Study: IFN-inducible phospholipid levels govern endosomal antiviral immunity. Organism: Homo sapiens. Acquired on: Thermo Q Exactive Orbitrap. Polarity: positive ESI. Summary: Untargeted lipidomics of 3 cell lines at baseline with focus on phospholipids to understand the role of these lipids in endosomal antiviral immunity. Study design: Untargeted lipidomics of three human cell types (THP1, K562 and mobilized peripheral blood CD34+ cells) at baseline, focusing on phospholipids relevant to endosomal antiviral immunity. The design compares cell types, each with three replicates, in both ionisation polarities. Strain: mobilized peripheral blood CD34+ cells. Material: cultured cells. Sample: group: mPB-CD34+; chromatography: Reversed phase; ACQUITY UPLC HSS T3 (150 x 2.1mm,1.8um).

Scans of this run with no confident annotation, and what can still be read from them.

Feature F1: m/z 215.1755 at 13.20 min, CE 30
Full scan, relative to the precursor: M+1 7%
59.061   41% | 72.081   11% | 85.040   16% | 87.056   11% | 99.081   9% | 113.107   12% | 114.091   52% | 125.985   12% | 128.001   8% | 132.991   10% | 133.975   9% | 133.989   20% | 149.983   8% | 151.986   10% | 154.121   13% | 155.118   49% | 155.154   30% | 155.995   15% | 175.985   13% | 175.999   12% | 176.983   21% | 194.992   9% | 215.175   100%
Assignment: C11H23N2O2+; most likely C11H22N2O2 as [M+H]+. No structure assigned. Estimated probability 0.79.
Fragment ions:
59.061 C2H7N2+
72.081 C4H10N+
85.040 C3H5N2O+
87.056 C3H7N2O+
99.081 C6H11O+
113.107 C6H13N2+
114.091 C6H12NO+
155.118 C8H15N2O+
155.154 C9H19N2+
215.175 C11H23N2O2+ precursor

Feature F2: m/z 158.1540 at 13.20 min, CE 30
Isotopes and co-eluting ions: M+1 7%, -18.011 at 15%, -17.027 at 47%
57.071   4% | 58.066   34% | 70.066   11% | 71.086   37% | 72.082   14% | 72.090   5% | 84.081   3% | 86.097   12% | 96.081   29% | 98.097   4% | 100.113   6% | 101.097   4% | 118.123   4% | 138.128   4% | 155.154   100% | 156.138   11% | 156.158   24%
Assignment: C9H20NO+; most likely C9H19NO as [M+H]+. No structure assigned. Estimated probability 0.76.
Fragment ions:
57.071 C4H9+
58.066 C3H8N+
70.066 C4H8N+
71.086 C5H11+
72.082 C4H10N+
86.097 C5H12N+
96.081 C6H10N+
100.113 C6H14N+
101.097 C6H13O+
118.123 C6H16NO+

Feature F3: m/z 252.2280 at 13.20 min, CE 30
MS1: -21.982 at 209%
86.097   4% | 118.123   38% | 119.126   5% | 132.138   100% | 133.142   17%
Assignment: Small ions: 132.138 C7H18NO+, 118.123 C6H16NO+. No formula scored well. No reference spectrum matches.

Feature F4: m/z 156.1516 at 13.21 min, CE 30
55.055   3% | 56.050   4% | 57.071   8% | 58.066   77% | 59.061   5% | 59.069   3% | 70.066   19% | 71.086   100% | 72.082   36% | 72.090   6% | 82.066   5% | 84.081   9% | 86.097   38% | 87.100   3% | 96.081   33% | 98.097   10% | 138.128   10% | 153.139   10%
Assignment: Small ions: 98.097 C6H12N+, 96.081 C6H10N+, 86.097 C5H12N+, 84.081 C5H10N+, 72.082 C4H10N+, 71.086 C5H11+. No formula scored well. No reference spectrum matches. The spectrum may be mixed.

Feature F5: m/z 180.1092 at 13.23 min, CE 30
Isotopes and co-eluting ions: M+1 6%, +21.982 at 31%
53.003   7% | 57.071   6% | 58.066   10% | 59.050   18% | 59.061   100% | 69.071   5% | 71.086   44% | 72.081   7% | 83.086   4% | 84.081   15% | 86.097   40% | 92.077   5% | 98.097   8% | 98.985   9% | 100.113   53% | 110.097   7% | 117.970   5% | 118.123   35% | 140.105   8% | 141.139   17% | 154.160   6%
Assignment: Small ions: 110.097 C7H12N+. No formula scored well. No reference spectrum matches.

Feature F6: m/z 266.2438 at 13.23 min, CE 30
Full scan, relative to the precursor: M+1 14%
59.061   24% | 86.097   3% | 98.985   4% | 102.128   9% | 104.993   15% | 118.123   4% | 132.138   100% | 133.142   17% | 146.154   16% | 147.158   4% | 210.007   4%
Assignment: Small ions: 146.154 C8H20NO+, 132.138 C7H18NO+, 102.128 C6H16N+. No formula scored well. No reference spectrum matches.

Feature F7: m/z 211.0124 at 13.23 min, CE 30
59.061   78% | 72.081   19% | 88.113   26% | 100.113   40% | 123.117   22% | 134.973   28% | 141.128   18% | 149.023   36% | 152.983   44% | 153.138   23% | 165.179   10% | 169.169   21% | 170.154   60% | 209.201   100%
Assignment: No formula scored well. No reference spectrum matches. The spectrum may be mixed.

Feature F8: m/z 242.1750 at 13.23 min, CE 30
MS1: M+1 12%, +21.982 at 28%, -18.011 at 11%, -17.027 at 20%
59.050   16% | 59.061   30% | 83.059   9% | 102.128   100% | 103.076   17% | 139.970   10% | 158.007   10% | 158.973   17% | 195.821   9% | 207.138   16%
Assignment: Tentative composition C13H24NO3+. Estimated probability 0.66.
Fragment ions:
59.050 C3H7O+
103.076 C5H11O2+

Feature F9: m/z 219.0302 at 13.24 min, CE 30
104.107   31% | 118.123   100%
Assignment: No formula scored well. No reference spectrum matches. The spectrum may be mixed.

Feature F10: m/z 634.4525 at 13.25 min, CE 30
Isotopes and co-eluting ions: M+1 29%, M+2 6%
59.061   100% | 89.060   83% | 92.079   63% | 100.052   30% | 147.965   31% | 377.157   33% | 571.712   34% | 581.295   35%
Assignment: Tentative composition C33H64NO10+. Some main peaks are unassigned, so the spectrum may be mixed.

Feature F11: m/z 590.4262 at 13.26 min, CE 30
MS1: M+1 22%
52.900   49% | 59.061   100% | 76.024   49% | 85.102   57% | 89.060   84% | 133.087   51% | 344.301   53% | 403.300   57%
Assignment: Tentative composition C31H60NO9+. Some main peaks are unassigned, so the spectrum may be mixed.

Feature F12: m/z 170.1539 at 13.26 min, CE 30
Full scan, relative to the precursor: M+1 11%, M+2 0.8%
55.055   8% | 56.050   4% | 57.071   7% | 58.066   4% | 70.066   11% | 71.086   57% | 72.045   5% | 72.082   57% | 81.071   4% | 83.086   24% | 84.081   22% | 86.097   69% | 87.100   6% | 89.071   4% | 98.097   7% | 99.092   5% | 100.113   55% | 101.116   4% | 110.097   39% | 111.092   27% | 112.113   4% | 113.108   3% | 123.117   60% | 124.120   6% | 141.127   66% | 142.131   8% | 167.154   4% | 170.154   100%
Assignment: C10H20NO+; most likely C10H19NO as [M+H]+. No structure assigned. Estimated probability 0.84.
Fragment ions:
55.055 C4H7+
56.050 C3H6N+
57.071 C4H9+
58.066 C3H8N+
70.066 C4H8N+
71.086 C5H11+
72.045 C3H6NO+
72.082 C4H10N+
81.071 C6H9+
83.086 C6H11+
84.081 C5H10N+
86.097 C5H12N+
98.097 C6H12N+
100.113 C6H14N+
110.097 C7H12N+
112.113 C7H14N+
123.117 C9H15+
141.127 C9H17O+
170.154 C10H20NO+ precursor

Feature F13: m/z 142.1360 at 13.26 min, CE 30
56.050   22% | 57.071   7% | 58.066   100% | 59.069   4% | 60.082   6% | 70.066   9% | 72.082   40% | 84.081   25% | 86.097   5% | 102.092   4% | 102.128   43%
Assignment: Small ions: 84.081 C5H10N+, 72.082 C4H10N+. No formula scored well. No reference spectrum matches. The spectrum may be mixed.

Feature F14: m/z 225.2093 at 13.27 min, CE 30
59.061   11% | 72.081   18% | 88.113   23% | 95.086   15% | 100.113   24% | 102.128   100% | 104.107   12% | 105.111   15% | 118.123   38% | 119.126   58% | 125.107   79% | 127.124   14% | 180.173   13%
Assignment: Small ions: 127.124 C7H15N2+, 125.107 C7H13N2+, 102.128 C6H16N+, 100.113 C6H14N+, 88.113 C5H14N+, 72.081 C4H10N+. No formula scored well. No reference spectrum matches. The spectrum may be mixed.

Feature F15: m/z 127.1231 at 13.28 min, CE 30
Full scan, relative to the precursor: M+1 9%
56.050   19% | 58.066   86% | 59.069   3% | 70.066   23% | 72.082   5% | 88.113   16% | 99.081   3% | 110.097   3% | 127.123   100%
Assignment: C7H15N2+; most likely C7H14N2 as [M+H]+. No structure assigned. Estimated probability 0.71.
Fragment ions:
56.050 C3H6N+
58.066 C3H8N+
70.066 C4H8N+
72.082 C4H10N+
88.113 C5H14N+
127.123 C7H15N2+ precursor

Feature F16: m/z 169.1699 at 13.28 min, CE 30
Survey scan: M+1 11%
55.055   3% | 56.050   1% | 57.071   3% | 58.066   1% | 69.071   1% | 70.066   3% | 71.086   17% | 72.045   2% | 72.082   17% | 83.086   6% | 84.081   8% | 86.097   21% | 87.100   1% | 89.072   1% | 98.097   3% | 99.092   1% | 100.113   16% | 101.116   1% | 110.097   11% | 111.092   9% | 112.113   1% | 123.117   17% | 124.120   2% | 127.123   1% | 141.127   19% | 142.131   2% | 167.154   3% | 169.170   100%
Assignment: Tentative composition C10H21N2+. Estimated probability 0.56.
Fragment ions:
55.055 C4H7+
56.050 C3H6N+
57.071 C4H9+
58.066 C3H8N+
69.071 C5H9+
70.066 C4H8N+
71.086 C5H11+
72.082 C4H10N+
83.086 C6H11+
84.081 C5H10N+
86.097 C5H12N+
98.097 C6H12N+
99.092 C5H11N2+
100.113 C6H14N+
110.097 C7H12N+
111.092 C6H11N2+
112.113 C7H14N+
123.117 C9H15+
127.123 C7H15N2+
169.170 C10H21N2+ precursor

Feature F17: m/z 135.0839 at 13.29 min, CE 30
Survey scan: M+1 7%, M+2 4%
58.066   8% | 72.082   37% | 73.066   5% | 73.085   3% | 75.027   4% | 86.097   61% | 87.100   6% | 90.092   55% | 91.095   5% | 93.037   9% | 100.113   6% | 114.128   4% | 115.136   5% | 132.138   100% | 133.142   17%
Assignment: Small ions: 73.066 C4H9O+, 72.082 C4H10N+. No formula scored well. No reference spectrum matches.

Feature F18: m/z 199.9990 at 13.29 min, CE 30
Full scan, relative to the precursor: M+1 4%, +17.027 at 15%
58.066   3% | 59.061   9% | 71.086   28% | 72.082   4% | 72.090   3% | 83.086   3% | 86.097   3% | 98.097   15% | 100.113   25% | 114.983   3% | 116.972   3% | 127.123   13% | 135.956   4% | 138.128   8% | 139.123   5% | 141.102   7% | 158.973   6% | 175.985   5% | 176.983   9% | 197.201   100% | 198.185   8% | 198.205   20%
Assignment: Likely inorganic or metal-containing ion. This scan alone may not settle the call. Estimated probability 0.78.

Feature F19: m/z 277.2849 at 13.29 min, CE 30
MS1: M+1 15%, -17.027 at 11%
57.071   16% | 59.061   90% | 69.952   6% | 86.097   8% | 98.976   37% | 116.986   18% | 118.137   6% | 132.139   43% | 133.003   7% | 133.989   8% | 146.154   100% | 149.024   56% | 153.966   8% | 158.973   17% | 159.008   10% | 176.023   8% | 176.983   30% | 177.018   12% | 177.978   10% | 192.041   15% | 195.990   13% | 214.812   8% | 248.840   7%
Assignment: Small ions: 132.139 C7H18NO+. No formula scored well. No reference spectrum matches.
